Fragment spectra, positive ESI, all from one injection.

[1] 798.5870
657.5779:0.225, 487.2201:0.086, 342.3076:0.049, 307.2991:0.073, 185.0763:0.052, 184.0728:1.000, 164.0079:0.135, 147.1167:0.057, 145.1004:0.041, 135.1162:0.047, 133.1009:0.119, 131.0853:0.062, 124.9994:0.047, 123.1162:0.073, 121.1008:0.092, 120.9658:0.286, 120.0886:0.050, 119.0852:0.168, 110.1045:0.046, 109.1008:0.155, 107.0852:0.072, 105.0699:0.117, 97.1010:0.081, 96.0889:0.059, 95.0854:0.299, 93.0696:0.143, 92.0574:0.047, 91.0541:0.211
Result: Best ion formula, uncertain: C45H83NO8P+. The selected precursor is its M+2 isotope peak. (p = 0.73). Elutes at 3472 s.

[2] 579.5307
579.5339:1.000 (C37H71O4+ precursor), 267.2676:0.101 (C18H35O+), 249.2578:0.031 (C18H33+), 239.2364:0.161 (C16H31O+), 221.2255:0.041 (C16H29+), 179.1795:0.018, 165.1635:0.038 (C12H21+), 151.1477:0.049 (C11H19+), 137.1321:0.129 (C10H17+), 125.1322:0.041 (C9H17+), 123.1166:0.316 (C9H15+), 111.1167:0.144 (C8H15+), 109.1010:0.547 (C8H13+), 99.0805:0.017, 97.1010:0.308 (C7H13+), 95.0854:0.770 (C7H11+)
Result: Best ion formula, uncertain: C37H71O4+. Elutes at 3475 s.

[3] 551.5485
327.3365:0.051 (C20H43N2O+), 313.3209:0.034, 310.3101:0.992 (C20H40NO+), 309.3260:0.131 (C20H41N2+), 299.3050:0.040, 296.2944:0.625 (C19H38NO+), 295.3105:0.085 (C19H39N2+), 285.2896:0.071 (C17H37N2O+), 282.2788:0.644 (C18H36NO+), 281.2950:0.093 (C18H37N2+), 268.2631:1.000 (C17H34NO+), 267.2792:0.142 (C17H35N2+)
Result: [M+H]+ of C35H70N2O2; a weak lead is N-[2-(hexadecanoylamino)ethyl]heptadecanamide, CCCCCCCCCCCCCCCCC(=O)NCCNC(=O)CCCCCCCCCCCCCCC or something close to it. (p = 0.55). Elutes at 3484 s.
Structure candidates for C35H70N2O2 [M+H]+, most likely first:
55% N-[2-(hexadecanoylamino)ethyl]heptadecanamide, CCCCCCCCCCCCCCCCC(=O)NCCNC(=O)CCCCCCCCCCCCCCC
8% N-[3-(hexadecanoylamino)propyl]hexadecanamide, CCCCCCCCCCCCCCCC(=O)NCCCNC(=O)CCCCCCCCCCCCCCC
37% none of these

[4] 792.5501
651.5322:0.846, 629.5526:0.048, 341.3039:0.102 (C21H41O3+), 267.2668:0.040, 201.1642:0.030, 187.0797:0.044, 187.0181:0.027, 186.0772:0.257, 185.0767:0.192, 184.0728:1.000, 164.0076:0.118 (C2H8NNaO4P+), 145.1004:0.027, 133.1001:0.032, 131.0850:0.065 (C10H11+), 129.0695:0.025, 124.9999:0.031, 121.1012:0.029, 120.9656:0.060, 119.0853:0.051 (C9H11+), 117.0697:0.045 (C9H9+), 111.1171:0.025, 109.1010:0.070 (C8H13+), 107.0854:0.035, 105.0695:0.043 (C8H9+), 97.1010:0.034, 95.0853:0.107 (C7H11+), 93.0697:0.046 (C7H9+), 91.0541:0.059 (C7H7+)
Result: Best ion formula, uncertain: C43H80NNaO8P+. Another ion of the same compound would help confirm this. (p = 0.63). Elutes at 3490 s.

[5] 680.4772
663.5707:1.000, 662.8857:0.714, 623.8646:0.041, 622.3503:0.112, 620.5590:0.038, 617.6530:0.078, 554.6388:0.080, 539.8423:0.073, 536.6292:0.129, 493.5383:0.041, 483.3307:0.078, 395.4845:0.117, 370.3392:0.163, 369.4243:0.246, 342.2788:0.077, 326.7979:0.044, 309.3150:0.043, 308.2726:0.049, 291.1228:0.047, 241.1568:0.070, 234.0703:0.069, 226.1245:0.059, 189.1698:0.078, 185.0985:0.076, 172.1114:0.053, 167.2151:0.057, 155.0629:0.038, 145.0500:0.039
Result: Best ion formula, uncertain: C42H67NO4P+. Another ion of the same compound would help confirm this. Much of the strong signal is not assigned to this ion. Elutes at 3494 s.

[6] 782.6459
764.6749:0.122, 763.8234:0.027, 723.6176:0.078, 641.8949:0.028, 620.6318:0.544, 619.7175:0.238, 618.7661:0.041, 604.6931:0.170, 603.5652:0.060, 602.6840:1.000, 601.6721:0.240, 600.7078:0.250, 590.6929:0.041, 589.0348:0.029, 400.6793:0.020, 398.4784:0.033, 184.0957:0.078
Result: Best ion formula, uncertain: C46H88NO8+. This scan alone may not settle the call. Much of the strong signal is not assigned to this ion. Elutes at 3494 s.

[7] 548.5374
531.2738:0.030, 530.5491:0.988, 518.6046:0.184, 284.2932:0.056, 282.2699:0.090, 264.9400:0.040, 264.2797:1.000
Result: Composition C36H70NO2+; not identified further. This scan alone may not settle the call. Much of the strong signal is not assigned to this ion. Elutes at 3496 s.

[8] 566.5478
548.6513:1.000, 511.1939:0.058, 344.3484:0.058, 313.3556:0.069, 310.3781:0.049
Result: Best ion formula, uncertain: C36H72NO3+. Another ion of the same compound would help confirm this. Elutes at 3496 s.

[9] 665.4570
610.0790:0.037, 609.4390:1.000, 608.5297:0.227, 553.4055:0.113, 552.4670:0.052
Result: [M+H]+ of C42H63O4P; best candidate, uncertain: Tris(2,4-di-tert-butylphenyl)phosphate, CC(C)(C)c1ccc(OP(=O)(Oc2ccc(C(C)(C)C)cc2C(C)(C)C)Oc2ccc(C(C)(C)C)cc2C(C)(C)C)c(C(C)(C)C)c1. The selected precursor is its M+2 isotope peak. (p = 0.61). Elutes at 3496 s.

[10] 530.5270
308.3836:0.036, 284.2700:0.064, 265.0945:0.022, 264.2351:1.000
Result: Best ion formula, uncertain: C36H68NO+. This scan alone may not settle the call. Elutes at 3499 s.

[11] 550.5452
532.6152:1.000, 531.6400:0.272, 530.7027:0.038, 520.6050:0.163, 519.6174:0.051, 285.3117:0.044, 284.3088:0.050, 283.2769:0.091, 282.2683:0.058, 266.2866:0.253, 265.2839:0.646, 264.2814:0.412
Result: Best ion formula, uncertain: C36H70NO2+. The selected precursor is its M+2 isotope peak. Elutes at 3501 s.

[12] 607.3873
605.5305:0.022, 551.3277:0.146 (C34H48O4P+ loss of C4H8), 495.2643:1.000 (C30H40O4P+), 439.2023:0.335 (C26H32O4P+), 383.1408:0.044 (C22H24O4P+), 266.2551:0.034, 265.2513:0.027, 248.2434:0.021, 151.1480:0.026, 150.1357:0.020, 149.1319:0.028, 137.1324:0.030, 136.1198:0.038, 135.1162:0.069 (C10H15+), 124.1197:0.025, 123.1165:0.061 (C9H15+), 122.1043:0.033, 121.1009:0.079 (C9H13+), 112.1202:0.024, 111.1166:0.069 (C8H15+), 110.1042:0.055, 109.1010:0.125 (C8H13+), 107.0853:0.036, 98.1045:0.041, 97.1010:0.130 (C7H13+), 96.0886:0.079, 95.0854:0.217 (C7H11+), 93.0699:0.032
Result: Likely formula C38H55O4P ([M+H]+, ion C38H56O4P+). (p = 0.80). Elutes at 3504 s.
Structure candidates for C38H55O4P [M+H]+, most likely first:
15% CC(C)(C)c1ccc(OP(=O)(Oc2ccc(C(C)(C)C)cc2C(C)(C)C)Oc2ccc(C(C)(C)C)cc2C(C)(C)C)cc1 (in silico)
6% (2-tert-butylphenyl) bis(2,4-ditert-butylphenyl) phosphate, CC(C)(C)c1ccc(OP(=O)(Oc2ccccc2C(C)(C)C)Oc2ccc(C(C)(C)C)cc2C(C)(C)C)c(C(C)(C)C)c1
79% none of these

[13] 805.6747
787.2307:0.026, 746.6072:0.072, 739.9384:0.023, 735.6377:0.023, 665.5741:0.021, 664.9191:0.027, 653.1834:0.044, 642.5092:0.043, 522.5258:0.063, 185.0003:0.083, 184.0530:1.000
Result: Best ion formula, uncertain: C45H94N2O7P+. This scan alone may not settle the call. Elutes at 3506 s.

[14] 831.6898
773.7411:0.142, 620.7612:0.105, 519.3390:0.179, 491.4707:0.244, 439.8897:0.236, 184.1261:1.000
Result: Best ion formula, uncertain: C47H96N2O7P+. This scan alone may not settle the call. Elutes at 3508 s.

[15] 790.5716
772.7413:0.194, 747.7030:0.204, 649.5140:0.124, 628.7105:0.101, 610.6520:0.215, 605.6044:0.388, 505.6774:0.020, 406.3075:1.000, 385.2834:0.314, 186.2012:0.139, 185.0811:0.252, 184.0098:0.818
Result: Best ion formula, uncertain: C46H81NO7P+. Elutes at 3510 s.

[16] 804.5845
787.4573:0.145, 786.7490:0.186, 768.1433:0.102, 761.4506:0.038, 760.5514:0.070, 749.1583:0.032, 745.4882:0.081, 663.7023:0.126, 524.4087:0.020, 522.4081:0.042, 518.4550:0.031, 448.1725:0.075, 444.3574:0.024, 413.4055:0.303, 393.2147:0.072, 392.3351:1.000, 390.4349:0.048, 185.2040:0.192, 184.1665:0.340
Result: Best ion formula, uncertain: C47H83NO7P+. This scan alone may not settle the call. Elutes at 3513 s.

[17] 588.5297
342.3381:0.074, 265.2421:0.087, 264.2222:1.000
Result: Best ion formula, uncertain: C36H71NNaO3+. Another ion of the same compound would help confirm this. Elutes at 3520 s.

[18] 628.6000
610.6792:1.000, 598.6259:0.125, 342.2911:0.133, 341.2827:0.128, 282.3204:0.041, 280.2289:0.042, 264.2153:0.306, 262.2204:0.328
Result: Composition C42H78NO2+; not identified further. This scan alone may not settle the call. Much of the strong signal is not assigned to this ion. Elutes at 3525 s.

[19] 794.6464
632.6378:0.436, 616.6527:0.108, 614.6714:1.000, 602.6237:0.052 (C41H80NO+), 264.1939:0.033
Result: Composition C47H88NO8+; not identified further. This scan alone may not settle the call. (p = 0.92). Elutes at 3525 s.

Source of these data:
Species: Mus musculus
Instrument: LTQ Orbitrap Velos
Material: brain cortex
Method: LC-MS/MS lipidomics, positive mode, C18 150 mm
Strain: C57BL/6J
Extract: MPLEx chloroform/methanol, lipid phase
Treatment: wild-type West Nile virus
Time: 2 days
Title: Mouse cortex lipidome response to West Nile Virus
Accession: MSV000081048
